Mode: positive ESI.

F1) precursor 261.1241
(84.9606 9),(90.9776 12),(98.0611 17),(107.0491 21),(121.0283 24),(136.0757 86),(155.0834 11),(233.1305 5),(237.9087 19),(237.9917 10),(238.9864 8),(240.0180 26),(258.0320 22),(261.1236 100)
[M+H]+ of C14H16N2O3; a weak lead is cyclo(tyrosyl-prolyl), O=C1NC(Cc2ccc(O)cc2)C(=O)N2CCCC12 or something close to it. Class: Carboxylic acids and derivatives. RT 88 s.
Peak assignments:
- m/z 98.0611 C5H8NO+
- m/z 107.0491 C7H7O+
- m/z 121.0283 C7H5O2+
- m/z 136.0757 C8H10NO+
- m/z 261.1236 precursor
Chance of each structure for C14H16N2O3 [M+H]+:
- cyclo(tyrosyl-prolyl), O=C1NC(Cc2ccc(O)cc2)C(=O)N2CCCC12: 0.52
- O=C1NC2CCCN(C2=O)C1Cc1ccc(O)cc1: 0.05
- not listed: 0.43

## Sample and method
Species: Zea mays
MS platform: Q-Exactive
Preparation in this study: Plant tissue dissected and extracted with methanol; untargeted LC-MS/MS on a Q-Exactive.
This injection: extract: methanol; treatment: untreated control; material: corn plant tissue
Dataset: Corn-Bacillus Interaction V
